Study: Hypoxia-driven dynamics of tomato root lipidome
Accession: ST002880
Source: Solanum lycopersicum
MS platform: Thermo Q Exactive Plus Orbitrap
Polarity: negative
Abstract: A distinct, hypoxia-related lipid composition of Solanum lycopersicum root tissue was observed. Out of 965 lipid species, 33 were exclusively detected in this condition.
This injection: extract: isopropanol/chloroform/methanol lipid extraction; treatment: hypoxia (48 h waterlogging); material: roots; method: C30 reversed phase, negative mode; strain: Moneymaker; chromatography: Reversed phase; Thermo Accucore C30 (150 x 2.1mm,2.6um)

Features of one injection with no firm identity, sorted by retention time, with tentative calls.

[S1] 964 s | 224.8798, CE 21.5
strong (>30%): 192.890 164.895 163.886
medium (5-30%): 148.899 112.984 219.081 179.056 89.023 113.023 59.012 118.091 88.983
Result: Reads as inorganic or metal-containing ion. (p = 0.80)

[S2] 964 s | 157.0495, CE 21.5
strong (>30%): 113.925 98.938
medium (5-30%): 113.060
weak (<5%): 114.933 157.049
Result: Reads as inorganic or metal-containing ion. (p = 0.80) The spectrum may be mixed.

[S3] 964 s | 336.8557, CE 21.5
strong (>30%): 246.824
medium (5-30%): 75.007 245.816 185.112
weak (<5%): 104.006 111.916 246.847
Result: Reads as inorganic or metal-containing ion. (p = 0.80)

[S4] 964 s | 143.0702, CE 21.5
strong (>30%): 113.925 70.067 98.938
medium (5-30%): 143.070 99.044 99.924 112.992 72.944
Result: Reads as inorganic or metal-containing ion. A better scan would help confirm this. (p = 0.78) The spectrum may be mixed.

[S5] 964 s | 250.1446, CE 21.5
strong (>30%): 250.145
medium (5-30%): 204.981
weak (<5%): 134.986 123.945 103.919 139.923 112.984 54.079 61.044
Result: Reads as inorganic or metal-containing ion. (p = 0.80)

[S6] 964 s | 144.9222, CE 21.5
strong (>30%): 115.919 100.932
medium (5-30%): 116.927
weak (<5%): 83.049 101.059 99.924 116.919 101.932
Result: Reads as inorganic or metal-containing ion. (p = 0.80)

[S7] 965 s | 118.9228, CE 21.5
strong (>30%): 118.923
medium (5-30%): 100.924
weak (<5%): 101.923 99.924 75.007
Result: Reads as inorganic or metal-containing ion. (p = 0.80) The spectrum may be mixed.

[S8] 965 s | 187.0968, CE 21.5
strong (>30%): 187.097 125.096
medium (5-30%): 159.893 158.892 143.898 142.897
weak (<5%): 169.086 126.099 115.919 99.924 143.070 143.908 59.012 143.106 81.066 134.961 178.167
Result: Reads as inorganic or metal-containing ion. A better scan would help confirm this. (p = 0.78)

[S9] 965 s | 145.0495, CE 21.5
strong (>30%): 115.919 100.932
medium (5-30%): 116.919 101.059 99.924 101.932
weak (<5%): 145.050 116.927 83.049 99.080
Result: Reads as inorganic or metal-containing ion. (p = 0.80) The spectrum may be mixed.

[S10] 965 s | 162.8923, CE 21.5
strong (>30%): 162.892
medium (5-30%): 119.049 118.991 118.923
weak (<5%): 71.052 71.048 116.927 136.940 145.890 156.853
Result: Reads as inorganic or metal-containing ion. A better scan would help confirm this. (p = 0.78)

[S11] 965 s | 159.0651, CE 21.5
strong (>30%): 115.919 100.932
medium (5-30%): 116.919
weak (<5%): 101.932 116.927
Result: Reads as inorganic or metal-containing ion. (p = 0.80) The spectrum may be mixed.

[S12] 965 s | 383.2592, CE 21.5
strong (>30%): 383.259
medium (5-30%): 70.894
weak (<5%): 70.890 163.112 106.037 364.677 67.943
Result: Ion formula probably C25H35O3-. A better scan would help confirm this.

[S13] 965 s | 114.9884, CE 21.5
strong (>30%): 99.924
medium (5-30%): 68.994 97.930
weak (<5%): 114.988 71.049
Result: Reads as inorganic or metal-containing ion. A better scan would help confirm this. (p = 0.78) The spectrum may be mixed.

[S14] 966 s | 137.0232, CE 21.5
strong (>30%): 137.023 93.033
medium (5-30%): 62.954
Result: Reads as inorganic or metal-containing ion. A better scan would help confirm this. (p = 0.78) The spectrum may be mixed.

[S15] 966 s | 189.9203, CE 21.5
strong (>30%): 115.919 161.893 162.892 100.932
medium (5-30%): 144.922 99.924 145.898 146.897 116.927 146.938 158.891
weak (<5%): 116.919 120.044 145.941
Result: Reads as inorganic or metal-containing ion. (p = 0.80)
